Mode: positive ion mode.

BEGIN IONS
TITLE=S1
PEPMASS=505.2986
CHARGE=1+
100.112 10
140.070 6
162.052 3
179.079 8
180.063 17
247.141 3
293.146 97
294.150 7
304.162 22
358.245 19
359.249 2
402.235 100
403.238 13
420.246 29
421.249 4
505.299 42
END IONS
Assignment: C24H42N4NaO6+; most likely C24H42N4O6 as [M+Na]+. No structure assigned. RT 4.0 min.
Candidates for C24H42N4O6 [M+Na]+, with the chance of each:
- CCC(C)C(NC(=O)C1CCCN1C(C)=O)C(=O)N(C)C(C(=O)N(C)C(C)C(=O)O)C(C)CC (in silico), p=0.13
- something else, p=0.87
Peak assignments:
- 100.112 = C6H14N+
- 140.070 = C7H10NO2+
- 179.079 = C7H12N2NaO2+
- 180.063 = C7H11NNaO3+
- 293.146 = C13H22N2NaO4+
- 304.162 = C14H23N3NaO3+
- 358.245 = C19H33N3NaO2+
- 402.235 = C20H33N3NaO4+
- 420.246 = C20H35N3NaO5+ (loss of C4H7NO)
- 505.299 = precursor

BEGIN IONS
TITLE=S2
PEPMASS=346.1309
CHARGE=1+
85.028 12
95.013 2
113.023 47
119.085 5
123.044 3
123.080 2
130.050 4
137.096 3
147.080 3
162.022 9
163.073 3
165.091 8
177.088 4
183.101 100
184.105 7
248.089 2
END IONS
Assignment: Ion formula probably C15H24NO6S+. RT 3.8 min.
Peak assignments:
- 85.028 = C4H5O2+
- 113.023 = C5H5O3+
- 119.085 = C9H11+
- 130.050 = C5H8NO3+
- 162.022 = C5H8NO3S+
- 165.091 = C10H13O2+
- 183.101 = C10H15O3+

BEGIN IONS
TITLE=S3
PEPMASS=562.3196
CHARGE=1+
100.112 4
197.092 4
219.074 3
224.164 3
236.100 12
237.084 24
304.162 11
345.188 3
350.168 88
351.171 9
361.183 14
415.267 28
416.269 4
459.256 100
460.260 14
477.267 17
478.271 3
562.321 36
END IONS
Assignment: C26H45N5NaO7+; most likely C26H45N5O7 as [M+Na]+. No structure assigned. RT 3.8 min.
Peak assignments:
- 197.092 = C9H13N2O3+
- 236.100 = C9H15N3NaO3+
- 237.084 = C9H14N2NaO4+
- 304.162 = C14H23N3NaO3+
- 361.183 = C16H26N4NaO4+
- 459.256 = C22H36N4NaO5+
- 477.267 = C22H38N4NaO6+ (loss of C4H7NO)
- 562.321 = precursor

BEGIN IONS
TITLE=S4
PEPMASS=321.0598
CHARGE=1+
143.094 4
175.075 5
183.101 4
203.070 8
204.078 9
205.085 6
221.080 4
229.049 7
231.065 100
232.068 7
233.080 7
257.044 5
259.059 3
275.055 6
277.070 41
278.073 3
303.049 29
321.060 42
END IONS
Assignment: Tentatively alternarian acid, COc1cc(O)c(C(=O)O)c(-c2c(C)cc(C(=O)O)oc2=O)c1 or a related isomer (C15H12O8, [M+H]+). RT 3.8 min.
Candidates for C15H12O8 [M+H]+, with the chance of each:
- alternarian acid, COc1cc(O)c(C(=O)O)c(-c2c(C)cc(C(=O)O)oc2=O)c1, p=0.10
- Alternatain B, COc1cc(O)c(C(=O)O)c(-c2cc(=O)oc(C(=O)O)c2C)c1, p=0.05
- something else, p=0.85
Peak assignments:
- 175.075 = C11H11O2+
- 203.070 = C12H11O3+
- 205.085 = C12H13O3+
- 229.049 = C13H9O4+ (loss of C2H4O4)
- 231.065 = C13H11O4+ (loss of C2H2O4)
- 233.080 = C13H13O4+ (loss of C2O4)
- 257.044 = C14H9O5+ (loss of CH2O2 + H2O)
- 275.055 = C14H11O6+ (loss of CH2O2)
- 277.070 = C14H13O6+ (loss of CO2)
- 303.049 = C15H11O7+ (loss of H2O)
- 321.060 = precursor

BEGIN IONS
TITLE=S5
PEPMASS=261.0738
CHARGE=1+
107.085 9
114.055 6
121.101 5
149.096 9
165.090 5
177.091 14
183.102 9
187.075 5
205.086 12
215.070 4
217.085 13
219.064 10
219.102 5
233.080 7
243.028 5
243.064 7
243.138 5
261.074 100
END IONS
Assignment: Losses from the precursor: H2O to 243.064, C2H2O to 219.064, C2H2O3 to 187.075. By mass alone: 149.096 C10H13O+, 121.101 C9H13+, 114.055 C5H8NO2+, 107.085 C8H11+. RT 3.9 min.

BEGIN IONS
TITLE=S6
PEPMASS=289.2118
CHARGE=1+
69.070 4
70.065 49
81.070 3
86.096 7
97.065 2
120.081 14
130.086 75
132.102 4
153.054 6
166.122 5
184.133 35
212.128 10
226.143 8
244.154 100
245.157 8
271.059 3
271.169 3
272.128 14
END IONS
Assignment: Ion formula probably C14H29N2O4+. RT 3.8 min.
Peak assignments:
- 70.065 = C4H8N+
- 86.096 = C5H12N+
- 120.081 = C8H10N+
- 130.086 = C6H12NO2+
- 132.102 = C6H14NO2+
- 153.054 = C8H9O3+
- 184.133 = C10H18NO2+
- 212.128 = C11H18NO3+ (loss of C3H11NO)
- 226.143 = C12H20NO3+ (loss of C2H9NO)
- 244.154 = C12H22NO4+ (loss of C2H7N)

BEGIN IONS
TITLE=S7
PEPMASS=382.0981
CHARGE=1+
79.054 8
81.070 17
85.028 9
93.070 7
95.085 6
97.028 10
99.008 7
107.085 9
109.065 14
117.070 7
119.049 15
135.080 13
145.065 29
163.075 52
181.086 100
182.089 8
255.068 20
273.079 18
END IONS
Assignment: By mass alone: 135.080 C9H11O+, 117.070 C9H9+, 109.065 C7H9O+, 107.085 C8H11+, 99.008 C4H3O3+, 97.028 C5H5O2+, 95.085 C7H11+, 93.070 C7H9+, 85.028 C4H5O2+, 81.070 C6H9+, 79.054 C6H7+. Candidate ion formulas, none certain: C14H24NO7S2+ (score 0.29, explains 96%); C17H21ClN3O3S+ (score 0.23, explains 96%). RT 3.8 min.

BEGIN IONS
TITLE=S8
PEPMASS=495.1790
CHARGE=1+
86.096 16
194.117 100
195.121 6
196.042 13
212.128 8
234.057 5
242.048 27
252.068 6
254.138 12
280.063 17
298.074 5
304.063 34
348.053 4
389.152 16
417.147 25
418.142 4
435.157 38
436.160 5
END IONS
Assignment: Losses from the precursor: C2H4O2 to 435.157. By mass alone: 86.096 C5H12N+. Often a marker: 86.096 (leucine or isoleucine immonium); isomers are possible. Candidate ion formulas, none certain: C23H31N2O8S+ (score 0.16, explains 94%). RT 3.9 min.

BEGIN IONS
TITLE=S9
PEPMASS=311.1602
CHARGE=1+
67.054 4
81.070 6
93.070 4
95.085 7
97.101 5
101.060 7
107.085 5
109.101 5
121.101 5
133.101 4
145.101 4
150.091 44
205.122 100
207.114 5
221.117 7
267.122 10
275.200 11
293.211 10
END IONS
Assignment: Ion formula probably C15H23N2O5+. This spectrum alone may not be enough to confirm it. RT 4.0 min.
Peak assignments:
- 67.054 = C5H7+
- 81.070 = C6H9+
- 93.070 = C7H9+
- 95.085 = C7H11+
- 97.101 = C7H13+
- 101.060 = C5H9O2+
- 107.085 = C8H11+
- 109.101 = C8H13+
- 121.101 = C9H13+
- 133.101 = C10H13+
- 145.101 = C11H13+
- 150.091 = C9H12NO+
- 205.122 = C13H17O2+
- 221.117 = C13H17O3+ (loss of C2H6N2O2)
- 267.122 = C14H19O5+ (loss of CH4N2)

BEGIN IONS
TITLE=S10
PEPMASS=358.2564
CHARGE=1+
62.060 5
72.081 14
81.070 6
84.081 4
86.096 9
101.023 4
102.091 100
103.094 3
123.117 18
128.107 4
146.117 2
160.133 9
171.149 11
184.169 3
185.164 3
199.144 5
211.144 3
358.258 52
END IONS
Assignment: Ion formula probably C19H36NO5+. RT 3.9 min.
Candidates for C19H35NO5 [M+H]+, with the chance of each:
- CCCCOC(=O)CCC(=O)OC1CC(C)(C)N(CCO)C(C)(C)C1 (in silico), p=0.12
- something else, p=0.88
Peak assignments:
- 62.060 = C2H8NO+
- 72.081 = C4H10N+
- 81.070 = C6H9+
- 86.096 = C5H12N+
- 101.023 = C4H5O3+
- 102.091 = C5H12NO+
- 123.117 = C9H15+
- 128.107 = C7H14NO+
- 160.133 = C8H18NO2+
- 358.258 = precursor

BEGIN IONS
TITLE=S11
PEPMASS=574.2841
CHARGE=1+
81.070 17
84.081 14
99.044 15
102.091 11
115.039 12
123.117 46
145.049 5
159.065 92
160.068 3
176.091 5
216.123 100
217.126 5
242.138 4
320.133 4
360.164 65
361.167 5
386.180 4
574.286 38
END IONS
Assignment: Ion formula probably C27H44NO12+. RT 4.0 min.
Peak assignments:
- 81.070 = C6H9+
- 84.081 = C5H10N+
- 99.044 = C5H7O2+
- 102.091 = C5H12NO+
- 115.039 = C5H7O3+
- 123.117 = C9H15+
- 145.049 = C6H9O4+
- 159.065 = C7H11O4+
- 176.091 = C7H14NO4+
- 216.123 = C10H18NO4+
- 242.138 = C12H20NO4+
- 360.164 = C16H26NO8+
- 574.286 = precursor

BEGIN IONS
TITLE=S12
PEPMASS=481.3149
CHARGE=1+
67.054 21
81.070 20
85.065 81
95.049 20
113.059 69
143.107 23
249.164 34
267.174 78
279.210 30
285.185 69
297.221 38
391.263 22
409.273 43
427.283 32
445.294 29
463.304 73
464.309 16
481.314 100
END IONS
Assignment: Losses from the precursor: H2O to 463.304, 2 H2O to 445.294, 3 H2O to 427.283. By mass alone: 143.107 C8H15O2+, 113.059 C6H9O2+, 95.049 C6H7O+, 85.065 C5H9O+, 81.070 C6H9+, 67.054 C5H7+. RT 3.9 min.

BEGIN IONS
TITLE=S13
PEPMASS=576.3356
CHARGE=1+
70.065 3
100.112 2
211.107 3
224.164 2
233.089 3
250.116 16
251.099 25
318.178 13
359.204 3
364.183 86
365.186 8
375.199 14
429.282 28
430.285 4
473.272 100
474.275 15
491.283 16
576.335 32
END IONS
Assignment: C27H47N5NaO7+; most likely C27H47N5O7 as [M+Na]+. No structure assigned. RT 3.9 min.
Peak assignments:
- 250.116 = C10H17N3NaO3+
- 251.099 = C10H16N2NaO4+
- 375.199 = C17H28N4NaO4+
- 473.272 = C23H38N4NaO5+
- 491.283 = C23H40N4NaO6+ (loss of C4H7NO)
- 576.335 = precursor

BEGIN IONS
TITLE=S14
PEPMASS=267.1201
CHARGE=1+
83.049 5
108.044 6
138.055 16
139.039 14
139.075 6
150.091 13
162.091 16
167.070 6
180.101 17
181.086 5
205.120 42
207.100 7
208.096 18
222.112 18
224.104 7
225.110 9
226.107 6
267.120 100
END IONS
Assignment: Ion formula probably C12H20NaO5+. RT 3.9 min.

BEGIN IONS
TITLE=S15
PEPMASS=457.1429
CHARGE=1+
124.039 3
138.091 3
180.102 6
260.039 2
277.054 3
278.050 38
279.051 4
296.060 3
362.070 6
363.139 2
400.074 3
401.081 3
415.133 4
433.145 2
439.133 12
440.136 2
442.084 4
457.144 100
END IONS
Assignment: Losses from the precursor: H2O to 439.133, C2H2O to 415.133. By mass alone: 138.091 C8H12NO+, 124.039 C6H6NO2+. Candidate ion formulas, none certain: C19H25N2O11+ (score 0.41, explains 81%). RT 4.0 min.

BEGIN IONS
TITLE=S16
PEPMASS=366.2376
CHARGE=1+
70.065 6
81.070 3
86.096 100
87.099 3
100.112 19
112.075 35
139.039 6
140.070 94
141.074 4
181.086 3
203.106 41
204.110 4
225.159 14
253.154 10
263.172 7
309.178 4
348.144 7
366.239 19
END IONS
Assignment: Candidate ion formulas, none certain: C19H32N3O4+ (score 0.61, explains 82%). If right, neutral C19H31N3O4, [M+H]+. Assuming C19H32N3O4+: fragment formulas: 253.154 C13H21N2O3+, 225.159 C12H21N2O2+, 203.106 C13H15O2+, 140.070 C7H10NO2+, 139.039 C7H7O3+, 112.075 C6H10NO+, 100.112 C6H14N+, 86.096 C5H12N+, 70.065 C4H8N+. RT 3.8 min.

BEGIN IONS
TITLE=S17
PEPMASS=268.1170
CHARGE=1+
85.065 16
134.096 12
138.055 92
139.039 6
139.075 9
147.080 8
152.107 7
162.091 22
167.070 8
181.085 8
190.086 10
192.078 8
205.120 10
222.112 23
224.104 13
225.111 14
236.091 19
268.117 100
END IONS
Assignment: Composition C13H18NO5+; not identified further. This scan alone may not settle the call. RT 3.8 min.
Peak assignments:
- 85.065 = C5H9O+
- 134.096 = C9H12N+
- 138.055 = C7H8NO2+
- 139.039 = C7H7O3+
- 139.075 = C8H11O2+
- 147.080 = C10H11O+
- 152.107 = C9H14NO+
- 162.091 = C10H12NO+
- 167.070 = C9H11O3+
- 181.085 = C10H13O3+ (loss of C3H5NO2)
- 190.086 = C11H12NO2+ (loss of C2H6O3)
- 222.112 = C12H16NO3+ (loss of CH2O2)
- 224.104 = C12H16O4+•
- 225.111 = C12H17O4+ (loss of HNCO)
- 236.091 = C12H14NO4+ (loss of CH4O)
- 268.117 = precursor

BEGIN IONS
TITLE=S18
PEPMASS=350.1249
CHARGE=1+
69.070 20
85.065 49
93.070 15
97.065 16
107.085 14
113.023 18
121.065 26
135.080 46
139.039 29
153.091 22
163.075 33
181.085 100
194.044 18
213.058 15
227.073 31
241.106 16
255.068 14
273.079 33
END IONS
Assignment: C14H24NO7S+; most likely C14H20O7S as [M+NH4]+. No structure assigned. RT 4.0 min.
Peak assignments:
- 69.070 = C5H9+
- 85.065 = C5H9O+
- 93.070 = C7H9+
- 97.065 = C6H9O+
- 107.085 = C8H11+
- 113.023 = C5H5O3+
- 121.065 = C8H9O+
- 135.080 = C9H11O+
- 139.039 = C7H7O3+
- 153.091 = C9H13O2+
- 163.075 = C10H11O2+
- 181.085 = C10H13O3+
- 213.058 = C10H13O3S+
- 227.073 = C11H15O3S+
- 241.106 = C12H17O5+
- 255.068 = C12H15O4S+ (loss of C2H9NO3)
- 273.079 = C12H17O5S+ (loss of C2H7NO2)

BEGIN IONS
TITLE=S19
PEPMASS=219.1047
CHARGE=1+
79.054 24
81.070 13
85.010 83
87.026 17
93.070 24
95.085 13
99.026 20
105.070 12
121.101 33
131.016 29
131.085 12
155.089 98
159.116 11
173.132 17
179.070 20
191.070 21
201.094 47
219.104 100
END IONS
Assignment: C10H19O3S+; most likely C10H18O3S as [M+H]+. No structure assigned. RT 3.9 min.
Peak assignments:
- 79.054 = C6H7+
- 81.070 = C6H9+
- 85.010 = C4H5S+
- 87.026 = C4H7S+
- 93.070 = C7H9+
- 95.085 = C7H11+
- 99.026 = C5H7S+
- 105.070 = C8H9+
- 121.101 = C9H13+ (loss of CH6O3S)
- 131.016 = C5H7O2S+ (loss of C5H12O)
- 131.085 = C10H11+ (loss of H8O3S)
- 155.089 = C9H15S+ (loss of CH2O2 + H2O)
- 201.094 = C10H17O2S+ (loss of H2O)
- 219.104 = precursor

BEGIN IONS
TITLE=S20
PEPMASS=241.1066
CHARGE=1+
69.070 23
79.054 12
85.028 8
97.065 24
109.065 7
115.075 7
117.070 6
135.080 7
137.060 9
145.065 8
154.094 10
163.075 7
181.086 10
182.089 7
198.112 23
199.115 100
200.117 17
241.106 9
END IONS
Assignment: C12H17O5+; most likely C12H16O5 as [M+H]+. No structure assigned. Some main peaks are unassigned, so the spectrum may be mixed. RT 4.0 min.

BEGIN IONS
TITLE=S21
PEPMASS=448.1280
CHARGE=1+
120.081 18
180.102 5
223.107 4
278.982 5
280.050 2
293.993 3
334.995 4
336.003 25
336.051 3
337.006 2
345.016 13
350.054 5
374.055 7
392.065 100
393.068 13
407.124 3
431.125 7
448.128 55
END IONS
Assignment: Reads as metal adduct ion. RT 4.0 min.

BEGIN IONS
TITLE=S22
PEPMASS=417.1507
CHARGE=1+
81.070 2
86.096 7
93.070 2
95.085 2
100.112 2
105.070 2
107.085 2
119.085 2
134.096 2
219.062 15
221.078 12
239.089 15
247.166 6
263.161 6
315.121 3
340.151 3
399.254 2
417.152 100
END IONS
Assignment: By mass alone: 134.096 C9H12N+, 119.085 C9H11+, 107.085 C8H11+, 105.070 C8H9+, 100.112 C6H14N+, 95.085 C7H11+, 93.070 C7H9+, 86.096 C5H12N+, 81.070 C6H9+. Often a marker: 86.096 (leucine or isoleucine immonium); isomers are possible. RT 3.9 min.

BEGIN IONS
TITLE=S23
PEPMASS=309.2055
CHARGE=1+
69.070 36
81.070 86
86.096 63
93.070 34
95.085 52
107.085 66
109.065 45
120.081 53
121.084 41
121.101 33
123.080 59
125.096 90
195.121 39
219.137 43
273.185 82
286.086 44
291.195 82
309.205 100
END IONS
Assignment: Losses from the precursor: H2O to 291.195, 2 H2O to 273.185. By mass alone: 125.096 C8H13O+, 123.080 C8H11O+, 121.101 C9H13+, 120.081 C8H10N+, 109.065 C7H9O+, 107.085 C8H11+, 95.085 C7H11+, 93.070 C7H9+, 86.096 C5H12N+, 81.070 C6H9+, 69.070 C5H9+. Often a marker: 120.081 (phenylalanine immonium), 86.096 (leucine or isoleucine immonium); isomers are possible. RT 3.9 min.

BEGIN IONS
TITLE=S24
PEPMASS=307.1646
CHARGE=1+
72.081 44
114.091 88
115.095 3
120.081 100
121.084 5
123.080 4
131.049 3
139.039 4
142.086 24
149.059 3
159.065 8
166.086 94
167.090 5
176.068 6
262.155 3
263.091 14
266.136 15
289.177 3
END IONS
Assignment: Tentatively Acetyl-valyl-phenylalanine, CC(=O)NC(C(=O)NC(Cc1ccccc1)C(=O)O)C(C)C or a related isomer (C16H22N2O4, [M+H]+). Likely class: Carboxylic acids and derivatives. RT 3.8 min.
Candidates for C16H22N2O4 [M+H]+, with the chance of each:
- Acetyl-valyl-phenylalanine, CC(=O)NC(C(=O)NC(Cc1ccccc1)C(=O)O)C(C)C, p=0.55
- something else, p=0.45
Peak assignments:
- 72.081 = C4H10N+
- 114.091 = C6H12NO+
- 120.081 = C8H10N+
- 123.080 = C8H11O+
- 139.039 = C7H7O3+
- 142.086 = C7H12NO2+
- 159.065 = C7H11O4+
- 166.086 = C9H12NO2+

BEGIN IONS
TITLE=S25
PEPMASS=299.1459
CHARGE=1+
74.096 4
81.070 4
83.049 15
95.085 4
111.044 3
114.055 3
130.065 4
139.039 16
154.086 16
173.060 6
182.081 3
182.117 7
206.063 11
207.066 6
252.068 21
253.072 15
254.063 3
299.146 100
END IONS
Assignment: By mass alone: 154.086 C8H12NO2+, 130.065 C9H8N+, 114.055 C5H8NO2+, 95.085 C7H11+, 83.049 C5H7O+, 81.070 C6H9+, 74.096 C4H12N+. Often a marker: 130.065 (indole methylene); isomers are possible. RT 3.8 min.

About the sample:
Species: Alternaria
MS platform: Q Exactive
Sample: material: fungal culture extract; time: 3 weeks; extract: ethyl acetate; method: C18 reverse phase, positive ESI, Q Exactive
Dataset: Chemical and Genetic Fungal Diversity
MassIVE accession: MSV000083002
